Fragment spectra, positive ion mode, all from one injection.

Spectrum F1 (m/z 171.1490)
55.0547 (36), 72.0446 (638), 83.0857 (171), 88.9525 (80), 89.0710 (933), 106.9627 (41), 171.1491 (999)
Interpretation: C9H19N2O+; most likely C9H18N2O as [M+H]+. No structure assigned. Retention 486 s.
Peaks:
  72.0446 C3H6NO+ (C6H13N lost)
  83.0857 C6H11+ (C3H8N2O lost)
  89.0710 C3H9N2O+ (C6H10 lost)
  171.1491 C9H19N2O+ (precursor)
Possible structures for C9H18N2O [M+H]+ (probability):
  3-Cyclohexyl-1,1-dimethylurea, CN(C)C(=O)NC1CCCCC1: 0.28
  not listed: 0.72

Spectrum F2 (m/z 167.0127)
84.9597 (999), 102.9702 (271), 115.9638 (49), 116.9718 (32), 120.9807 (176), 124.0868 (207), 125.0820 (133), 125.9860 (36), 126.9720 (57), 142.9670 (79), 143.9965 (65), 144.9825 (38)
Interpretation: Likely inorganic or metal-containing ion. Retention 487 s.

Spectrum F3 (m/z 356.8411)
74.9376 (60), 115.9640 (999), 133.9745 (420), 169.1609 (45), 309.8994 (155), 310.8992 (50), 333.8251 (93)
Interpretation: Likely inorganic or metal-containing ion. Retention 490 s.

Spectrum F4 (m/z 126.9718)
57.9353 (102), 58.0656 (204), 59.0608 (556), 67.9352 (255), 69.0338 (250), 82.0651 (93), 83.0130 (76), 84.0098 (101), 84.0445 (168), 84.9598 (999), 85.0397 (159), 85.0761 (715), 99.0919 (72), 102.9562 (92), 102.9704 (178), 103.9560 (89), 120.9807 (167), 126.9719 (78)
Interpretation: Not annotated. Retention 490 s.

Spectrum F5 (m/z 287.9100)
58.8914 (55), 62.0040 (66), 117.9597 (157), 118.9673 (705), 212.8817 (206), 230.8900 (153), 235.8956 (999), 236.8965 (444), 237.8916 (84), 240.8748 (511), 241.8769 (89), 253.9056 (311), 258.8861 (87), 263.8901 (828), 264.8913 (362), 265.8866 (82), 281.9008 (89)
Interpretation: Likely inorganic or metal-containing ion. Retention 490 s.

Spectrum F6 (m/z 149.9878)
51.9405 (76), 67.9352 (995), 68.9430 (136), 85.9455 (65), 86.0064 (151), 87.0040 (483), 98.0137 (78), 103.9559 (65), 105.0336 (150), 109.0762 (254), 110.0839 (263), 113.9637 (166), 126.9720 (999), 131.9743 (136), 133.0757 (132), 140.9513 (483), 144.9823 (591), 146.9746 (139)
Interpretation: Unknown. Retention 491 s.

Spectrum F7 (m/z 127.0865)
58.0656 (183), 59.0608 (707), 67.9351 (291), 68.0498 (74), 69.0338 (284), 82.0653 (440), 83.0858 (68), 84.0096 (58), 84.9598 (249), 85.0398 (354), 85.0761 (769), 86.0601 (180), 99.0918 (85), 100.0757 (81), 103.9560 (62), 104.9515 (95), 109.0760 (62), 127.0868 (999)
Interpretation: Tentatively 2,4-dimethyl-4,5-dihydro-1H-pyrimidin-6-one, CC1=NC(C)CC(=O)N1 (C6H10N2O, [M+H]+). Retention 492 s.
Peaks:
  58.0656 C3H8N+ (C3H3NO lost)
  59.0608 C2H7N2+ (C4H4O lost)
  68.0498 C4H6N+ (C2H5NO lost)
  69.0338 C4H5O+ (C2H6N2 lost)
  82.0653 C5H8N+ (CH3NO lost)
  85.0398 C3H5N2O+ (C3H6 lost)
  85.0761 C4H9N2+ (C2H2O lost)
  86.0601 C4H8NO+ (C2H3N lost)
  99.0918 C5H11N2+ (CO lost)
  100.0757 C5H10NO+ (HCN lost)
  109.0760 C6H9N2+ (H2O lost)
  127.0868 C6H11N2O+ (precursor)
Possible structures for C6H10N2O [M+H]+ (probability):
  2,4-dimethyl-4,5-dihydro-1H-pyrimidin-6-one, CC1=NC(C)CC(=O)N1: 0.62
  2-methyl-1,4,5,6-tetrahydro-1,3-diazepin-7-one, CC1=NCCCC(=O)N1: 0.04
  not listed: 0.34

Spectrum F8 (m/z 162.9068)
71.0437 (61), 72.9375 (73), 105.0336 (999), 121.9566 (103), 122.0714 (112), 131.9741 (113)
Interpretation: Likely inorganic or metal-containing ion. A better scan would help confirm this. Retention 494 s.

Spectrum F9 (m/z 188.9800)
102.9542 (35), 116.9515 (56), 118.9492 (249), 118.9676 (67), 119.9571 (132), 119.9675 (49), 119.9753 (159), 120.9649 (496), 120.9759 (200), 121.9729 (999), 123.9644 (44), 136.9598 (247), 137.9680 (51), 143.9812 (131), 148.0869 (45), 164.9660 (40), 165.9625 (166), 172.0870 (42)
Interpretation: Likely inorganic or metal-containing ion. Retention 494 s.

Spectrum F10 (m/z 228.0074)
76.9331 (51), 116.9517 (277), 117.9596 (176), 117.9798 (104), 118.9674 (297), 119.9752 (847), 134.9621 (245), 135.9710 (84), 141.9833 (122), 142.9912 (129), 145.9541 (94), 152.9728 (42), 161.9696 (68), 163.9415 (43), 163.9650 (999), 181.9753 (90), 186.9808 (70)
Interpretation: Likely inorganic or metal-containing ion. Retention 496 s.

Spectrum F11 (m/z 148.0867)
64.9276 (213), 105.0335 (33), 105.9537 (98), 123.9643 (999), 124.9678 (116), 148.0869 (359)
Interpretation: Ion formula probably C8H10N3+. This ion alone may not settle the call. Some main peaks are unassigned, so the spectrum may be mixed. Retention 496 s.

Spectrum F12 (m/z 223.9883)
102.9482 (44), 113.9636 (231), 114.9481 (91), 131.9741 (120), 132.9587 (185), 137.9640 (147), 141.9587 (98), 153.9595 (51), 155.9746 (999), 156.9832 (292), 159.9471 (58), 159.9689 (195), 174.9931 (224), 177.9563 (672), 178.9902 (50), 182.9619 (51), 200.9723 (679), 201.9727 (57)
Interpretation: Likely inorganic or metal-containing ion. Retention 497 s.

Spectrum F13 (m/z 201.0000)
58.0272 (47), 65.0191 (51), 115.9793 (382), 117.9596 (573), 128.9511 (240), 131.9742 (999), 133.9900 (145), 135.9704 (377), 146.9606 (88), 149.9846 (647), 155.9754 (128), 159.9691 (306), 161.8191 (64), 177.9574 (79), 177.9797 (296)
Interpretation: Likely inorganic or metal-containing ion. Retention 499 s.

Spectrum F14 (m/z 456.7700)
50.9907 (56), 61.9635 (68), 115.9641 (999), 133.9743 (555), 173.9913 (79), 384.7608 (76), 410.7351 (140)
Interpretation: Likely inorganic or metal-containing ion. A better scan would help confirm this. Retention 499 s.

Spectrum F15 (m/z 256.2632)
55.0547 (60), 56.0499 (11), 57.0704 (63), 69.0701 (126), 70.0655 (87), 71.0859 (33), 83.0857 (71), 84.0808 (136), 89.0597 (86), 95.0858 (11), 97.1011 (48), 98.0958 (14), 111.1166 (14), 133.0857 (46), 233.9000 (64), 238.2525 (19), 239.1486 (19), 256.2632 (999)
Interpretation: Ion formula probably C16H34NO+. Retention 499 s.
Peaks:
  55.0547 C4H7+
  56.0499 C3H6N+
  57.0704 C4H9+
  69.0701 C5H9+
  70.0655 C4H8N+
  71.0859 C5H11+
  83.0857 C6H11+
  84.0808 C5H10N+
  95.0858 C7H11+
  97.1011 C7H13+
  98.0958 C6H12N+
  111.1166 C8H15+
  238.2525 C16H32N+ (H2O lost)
  256.2632 C16H34NO+ (precursor)

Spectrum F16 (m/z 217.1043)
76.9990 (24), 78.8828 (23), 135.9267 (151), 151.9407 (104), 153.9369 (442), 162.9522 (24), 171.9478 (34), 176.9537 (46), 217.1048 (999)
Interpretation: Likely inorganic or metal-containing ion. Retention 501 s.

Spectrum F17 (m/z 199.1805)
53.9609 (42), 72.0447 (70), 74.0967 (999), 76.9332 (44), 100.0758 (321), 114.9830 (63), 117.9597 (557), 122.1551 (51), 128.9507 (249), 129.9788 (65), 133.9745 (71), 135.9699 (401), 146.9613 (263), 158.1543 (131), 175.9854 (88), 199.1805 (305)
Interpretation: Ion formula probably C11H23N2O+. A better scan would help confirm this. Retention 502 s.

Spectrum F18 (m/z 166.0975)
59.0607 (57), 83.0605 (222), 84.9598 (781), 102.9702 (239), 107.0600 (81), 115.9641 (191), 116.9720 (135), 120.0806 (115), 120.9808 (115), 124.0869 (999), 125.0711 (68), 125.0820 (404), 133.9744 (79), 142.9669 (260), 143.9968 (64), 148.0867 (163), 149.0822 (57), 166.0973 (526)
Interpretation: Ion formula probably C8H12N3O+. Retention 503 s.

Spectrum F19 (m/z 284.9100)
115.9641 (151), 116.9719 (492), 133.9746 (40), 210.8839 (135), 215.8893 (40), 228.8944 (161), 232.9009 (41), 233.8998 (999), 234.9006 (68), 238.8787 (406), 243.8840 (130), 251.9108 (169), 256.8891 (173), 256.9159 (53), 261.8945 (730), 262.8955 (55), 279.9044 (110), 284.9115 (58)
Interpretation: Likely inorganic or metal-containing ion. Retention 504 s.

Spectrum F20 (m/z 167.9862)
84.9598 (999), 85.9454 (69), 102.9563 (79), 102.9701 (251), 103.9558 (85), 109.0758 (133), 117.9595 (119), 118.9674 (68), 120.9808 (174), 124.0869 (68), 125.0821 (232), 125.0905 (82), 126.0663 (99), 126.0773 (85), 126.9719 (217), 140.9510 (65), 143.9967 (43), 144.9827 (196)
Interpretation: Likely inorganic or metal-containing ion. Retention 505 s.

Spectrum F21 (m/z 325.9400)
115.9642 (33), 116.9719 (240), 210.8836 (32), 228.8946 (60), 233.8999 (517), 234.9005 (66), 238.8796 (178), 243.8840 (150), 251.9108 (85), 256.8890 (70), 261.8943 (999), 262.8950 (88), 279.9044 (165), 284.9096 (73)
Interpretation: Likely inorganic or metal-containing ion. Retention 506 s.

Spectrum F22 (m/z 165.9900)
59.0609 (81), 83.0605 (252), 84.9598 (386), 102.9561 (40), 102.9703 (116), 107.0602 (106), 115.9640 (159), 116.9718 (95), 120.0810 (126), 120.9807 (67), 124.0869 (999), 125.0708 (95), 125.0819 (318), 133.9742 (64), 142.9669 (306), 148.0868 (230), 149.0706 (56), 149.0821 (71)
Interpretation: Unknown. Retention 507 s.

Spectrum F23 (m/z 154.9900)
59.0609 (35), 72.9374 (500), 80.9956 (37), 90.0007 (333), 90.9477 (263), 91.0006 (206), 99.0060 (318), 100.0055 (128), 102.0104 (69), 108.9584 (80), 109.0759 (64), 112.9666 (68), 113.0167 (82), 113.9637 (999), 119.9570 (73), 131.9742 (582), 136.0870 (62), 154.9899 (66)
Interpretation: Probably not a sample metabolite as such: iron adduct ion, FeC4H7N2O+. Retention 509 s.

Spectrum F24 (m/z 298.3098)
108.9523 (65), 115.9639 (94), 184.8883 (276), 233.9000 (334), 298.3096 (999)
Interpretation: Ion formula C19H40NO+; adduct and structure open. Retention 510 s.

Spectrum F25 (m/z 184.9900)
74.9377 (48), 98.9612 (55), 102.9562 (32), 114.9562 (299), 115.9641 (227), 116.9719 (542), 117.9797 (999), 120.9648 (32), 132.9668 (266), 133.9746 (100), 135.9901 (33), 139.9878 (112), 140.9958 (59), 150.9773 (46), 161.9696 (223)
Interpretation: Likely inorganic or metal-containing ion. Retention 513 s.

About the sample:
Source: Homo sapiens
MS platform: Q Exactive
Preparation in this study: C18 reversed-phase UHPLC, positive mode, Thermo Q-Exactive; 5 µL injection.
Sample: time: 16:00; method: C18 reversed-phase, positive mode, Q Exactive
Project: SEED - - part 1 Jan 2018
